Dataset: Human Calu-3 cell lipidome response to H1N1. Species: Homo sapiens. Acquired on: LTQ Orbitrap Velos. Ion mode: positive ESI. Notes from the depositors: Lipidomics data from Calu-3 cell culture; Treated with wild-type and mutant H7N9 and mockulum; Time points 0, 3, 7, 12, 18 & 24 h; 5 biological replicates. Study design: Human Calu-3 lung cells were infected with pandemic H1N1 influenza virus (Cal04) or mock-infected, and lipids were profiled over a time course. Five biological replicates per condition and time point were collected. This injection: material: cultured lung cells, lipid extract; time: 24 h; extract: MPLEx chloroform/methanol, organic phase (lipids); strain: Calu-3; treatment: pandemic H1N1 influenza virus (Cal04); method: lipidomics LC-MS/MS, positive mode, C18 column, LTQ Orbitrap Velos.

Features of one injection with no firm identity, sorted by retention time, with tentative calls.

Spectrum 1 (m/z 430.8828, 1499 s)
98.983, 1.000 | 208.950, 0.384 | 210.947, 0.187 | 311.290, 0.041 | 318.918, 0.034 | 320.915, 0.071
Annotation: Likely inorganic or metal-containing ion.

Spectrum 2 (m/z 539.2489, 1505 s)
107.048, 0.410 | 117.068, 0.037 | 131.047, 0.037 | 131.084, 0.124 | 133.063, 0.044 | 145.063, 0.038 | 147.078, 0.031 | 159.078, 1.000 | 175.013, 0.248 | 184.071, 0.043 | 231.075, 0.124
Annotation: Likely Siponimod, CCc1cc(C(C)=NOCc2ccc(C3CCCCC3)c(C(F)(F)F)c2)ccc1CN1CC(C(=O)O)C1 (C29H35F3N2O3, [M+Na]+). A better scan would help confirm this.
Assigned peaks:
- 159.078 C9H12NaO+
- 133.063 C7H10NaO+
Ranked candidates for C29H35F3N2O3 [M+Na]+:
- Siponimod, CCc1cc(C(C)=NOCc2ccc(C3CCCCC3)c(C(F)(F)F)c2)ccc1CN1CC(C(=O)O)C1 (0.87)
- none of these (0.13)

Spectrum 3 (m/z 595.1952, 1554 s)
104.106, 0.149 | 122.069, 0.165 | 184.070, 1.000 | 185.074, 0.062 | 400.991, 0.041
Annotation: Unknown.

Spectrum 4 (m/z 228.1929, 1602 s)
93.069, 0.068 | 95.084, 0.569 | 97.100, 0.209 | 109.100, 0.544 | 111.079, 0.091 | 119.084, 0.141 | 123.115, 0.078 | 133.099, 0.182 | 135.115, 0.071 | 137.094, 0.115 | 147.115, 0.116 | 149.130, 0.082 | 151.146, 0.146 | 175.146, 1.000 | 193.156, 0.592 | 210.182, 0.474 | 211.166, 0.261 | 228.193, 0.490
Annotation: Precursor loses NH3 to 211.166, H2O to 210.182, H2O + NH3 to 193.156.

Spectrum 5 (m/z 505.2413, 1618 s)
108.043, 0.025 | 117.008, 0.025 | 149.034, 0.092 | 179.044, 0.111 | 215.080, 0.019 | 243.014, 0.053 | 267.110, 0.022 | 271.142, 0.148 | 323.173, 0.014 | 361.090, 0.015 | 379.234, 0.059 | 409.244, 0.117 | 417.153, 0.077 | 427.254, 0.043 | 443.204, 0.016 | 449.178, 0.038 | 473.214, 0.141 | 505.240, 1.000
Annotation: Precursor loses CH4O to 473.214, C4H8 to 449.178.

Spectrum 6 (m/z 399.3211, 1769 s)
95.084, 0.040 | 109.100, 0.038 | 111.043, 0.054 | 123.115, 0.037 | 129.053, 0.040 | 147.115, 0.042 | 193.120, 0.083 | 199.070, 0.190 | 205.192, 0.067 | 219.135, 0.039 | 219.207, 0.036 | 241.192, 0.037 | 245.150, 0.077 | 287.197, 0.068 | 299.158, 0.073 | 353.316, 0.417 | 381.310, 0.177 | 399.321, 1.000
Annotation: Precursor loses H2O to 381.310, CH2O2 to 353.316.

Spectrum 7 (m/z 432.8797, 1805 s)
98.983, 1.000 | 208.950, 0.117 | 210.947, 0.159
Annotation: Likely inorganic or metal-containing ion.

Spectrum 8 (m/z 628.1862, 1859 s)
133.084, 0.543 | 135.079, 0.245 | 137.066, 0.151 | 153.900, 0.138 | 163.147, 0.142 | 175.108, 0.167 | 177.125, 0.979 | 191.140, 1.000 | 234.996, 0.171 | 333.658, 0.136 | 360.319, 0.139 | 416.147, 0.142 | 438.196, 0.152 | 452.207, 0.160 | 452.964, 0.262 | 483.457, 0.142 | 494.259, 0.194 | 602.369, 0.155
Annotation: Tentative composition C27H34NO16+. A better scan would help confirm this.

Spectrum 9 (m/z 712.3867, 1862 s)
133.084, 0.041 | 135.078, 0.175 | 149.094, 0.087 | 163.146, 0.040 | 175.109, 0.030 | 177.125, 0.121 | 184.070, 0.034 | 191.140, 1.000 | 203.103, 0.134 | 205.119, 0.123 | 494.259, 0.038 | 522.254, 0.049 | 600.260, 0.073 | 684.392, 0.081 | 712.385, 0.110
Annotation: Formula candidates: C34H59NNaO13+ (91% of fragment height).

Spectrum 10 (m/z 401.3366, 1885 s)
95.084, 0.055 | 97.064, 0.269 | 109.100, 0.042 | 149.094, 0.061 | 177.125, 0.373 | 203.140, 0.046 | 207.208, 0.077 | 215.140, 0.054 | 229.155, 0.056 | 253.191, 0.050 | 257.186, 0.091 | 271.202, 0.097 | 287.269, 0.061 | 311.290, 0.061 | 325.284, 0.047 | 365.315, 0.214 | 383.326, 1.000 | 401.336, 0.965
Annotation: Tentative composition C22H45N2O4+. A better scan would help confirm this.
Assigned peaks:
- 401.336 C22H45N2O4+ precursor
- 383.326 C22H43N2O3+
- 365.315 C22H41N2O2+
- 325.284 C19H37N2O2+
- 287.269 C16H35N2O2+
- 271.202 C14H27N2O3+
- 257.186 C13H25N2O3+
- 229.155 C11H21N2O3+
- 215.140 C10H19N2O3+

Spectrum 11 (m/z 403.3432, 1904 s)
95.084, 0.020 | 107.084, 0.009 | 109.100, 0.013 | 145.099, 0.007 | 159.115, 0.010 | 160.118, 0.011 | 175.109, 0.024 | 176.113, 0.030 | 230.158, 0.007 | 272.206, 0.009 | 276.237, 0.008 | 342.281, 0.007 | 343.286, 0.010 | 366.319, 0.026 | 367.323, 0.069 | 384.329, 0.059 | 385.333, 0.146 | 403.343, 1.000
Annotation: Precursor loses H2O to 385.333, 2 H2O to 367.323.

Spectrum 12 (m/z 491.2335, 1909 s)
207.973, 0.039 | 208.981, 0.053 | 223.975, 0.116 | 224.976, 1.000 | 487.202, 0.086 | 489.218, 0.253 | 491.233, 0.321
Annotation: Tentative composition C32H31N2O3+. A better scan would help confirm this. Some main peaks are unassigned, so the spectrum may be mixed.

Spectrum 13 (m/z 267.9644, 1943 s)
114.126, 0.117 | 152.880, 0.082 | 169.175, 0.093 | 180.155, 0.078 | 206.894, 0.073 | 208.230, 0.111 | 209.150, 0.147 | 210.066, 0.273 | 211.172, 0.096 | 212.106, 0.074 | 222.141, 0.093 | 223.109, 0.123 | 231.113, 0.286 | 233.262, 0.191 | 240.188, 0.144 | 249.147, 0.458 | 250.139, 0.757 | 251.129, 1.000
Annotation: Likely inorganic or metal-containing ion. A better scan would help confirm this.

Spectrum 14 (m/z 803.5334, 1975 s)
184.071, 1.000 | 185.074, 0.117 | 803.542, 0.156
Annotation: Tentative composition C45H76N2O8P+. A better scan would help confirm this.

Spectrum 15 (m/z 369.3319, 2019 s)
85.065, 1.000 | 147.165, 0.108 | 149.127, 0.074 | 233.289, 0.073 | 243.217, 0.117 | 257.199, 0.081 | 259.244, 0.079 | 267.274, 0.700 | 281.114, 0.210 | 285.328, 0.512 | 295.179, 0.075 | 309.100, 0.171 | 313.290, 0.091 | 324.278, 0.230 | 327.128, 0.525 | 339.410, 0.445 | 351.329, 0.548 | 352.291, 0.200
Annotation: Low-mass fragments fit 85.065 C5H9O+.

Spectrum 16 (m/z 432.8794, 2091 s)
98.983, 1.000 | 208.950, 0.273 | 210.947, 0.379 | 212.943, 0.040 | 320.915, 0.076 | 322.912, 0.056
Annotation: Likely inorganic or metal-containing ion.

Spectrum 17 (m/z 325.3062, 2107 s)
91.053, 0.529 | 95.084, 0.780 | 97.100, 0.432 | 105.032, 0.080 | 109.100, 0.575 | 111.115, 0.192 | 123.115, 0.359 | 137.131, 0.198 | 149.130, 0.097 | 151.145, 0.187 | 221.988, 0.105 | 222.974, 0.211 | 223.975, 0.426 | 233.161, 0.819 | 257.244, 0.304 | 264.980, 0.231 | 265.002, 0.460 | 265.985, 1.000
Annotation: Precursor loses C5H8 to 257.244.

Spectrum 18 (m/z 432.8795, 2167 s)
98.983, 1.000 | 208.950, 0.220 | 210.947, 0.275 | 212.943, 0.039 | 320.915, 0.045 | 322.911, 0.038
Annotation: Likely inorganic or metal-containing ion.

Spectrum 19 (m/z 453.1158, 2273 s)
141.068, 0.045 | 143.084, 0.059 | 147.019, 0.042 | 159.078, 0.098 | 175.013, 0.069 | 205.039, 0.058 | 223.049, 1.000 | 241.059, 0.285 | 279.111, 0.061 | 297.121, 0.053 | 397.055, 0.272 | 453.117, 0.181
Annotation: Tentative composition C22H22NaO9+. A better scan would help confirm this. Some main peaks are unassigned, so the spectrum may be mixed.

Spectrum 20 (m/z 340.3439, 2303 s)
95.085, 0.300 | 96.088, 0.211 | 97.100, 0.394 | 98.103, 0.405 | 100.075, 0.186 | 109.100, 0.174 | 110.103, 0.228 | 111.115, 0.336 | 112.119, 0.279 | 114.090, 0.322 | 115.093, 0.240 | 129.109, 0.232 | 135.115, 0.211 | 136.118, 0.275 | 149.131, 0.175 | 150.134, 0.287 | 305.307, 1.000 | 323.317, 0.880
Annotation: Precursor loses NH3 to 323.317, H2O + NH3 to 305.307. Low-mass fragments fit 95.085 C7H11+.

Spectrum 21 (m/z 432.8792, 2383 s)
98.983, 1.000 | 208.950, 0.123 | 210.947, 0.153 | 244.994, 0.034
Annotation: Likely inorganic or metal-containing ion.

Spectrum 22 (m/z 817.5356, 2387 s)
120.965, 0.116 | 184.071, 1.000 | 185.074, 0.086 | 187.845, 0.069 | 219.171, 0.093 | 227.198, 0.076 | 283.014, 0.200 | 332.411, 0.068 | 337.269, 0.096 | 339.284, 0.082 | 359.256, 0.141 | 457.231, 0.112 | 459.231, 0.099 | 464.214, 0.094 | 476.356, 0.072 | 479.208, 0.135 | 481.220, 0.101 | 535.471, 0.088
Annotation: Tentative composition C42H78N2O11P+. A better scan would help confirm this.

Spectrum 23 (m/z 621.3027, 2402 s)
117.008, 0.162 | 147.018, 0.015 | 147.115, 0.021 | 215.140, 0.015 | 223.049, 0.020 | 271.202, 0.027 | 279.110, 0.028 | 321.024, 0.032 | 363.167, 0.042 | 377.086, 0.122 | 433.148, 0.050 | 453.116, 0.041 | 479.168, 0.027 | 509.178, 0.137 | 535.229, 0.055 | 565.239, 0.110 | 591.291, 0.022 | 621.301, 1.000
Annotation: Formula candidates: C31H45N2O11+ (94% of fragment height). Precursor loses CH2O to 591.291, C4H8 to 565.239.

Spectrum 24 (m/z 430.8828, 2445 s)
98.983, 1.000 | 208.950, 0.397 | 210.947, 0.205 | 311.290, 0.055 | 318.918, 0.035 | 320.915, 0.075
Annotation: Likely inorganic or metal-containing ion.

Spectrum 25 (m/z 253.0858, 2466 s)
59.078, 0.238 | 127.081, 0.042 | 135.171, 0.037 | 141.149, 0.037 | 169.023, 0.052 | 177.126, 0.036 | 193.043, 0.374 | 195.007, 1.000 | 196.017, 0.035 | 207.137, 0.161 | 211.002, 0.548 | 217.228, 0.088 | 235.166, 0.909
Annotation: Tentative composition C16H13O3+. Some main peaks are unassigned, so the spectrum may be mixed.
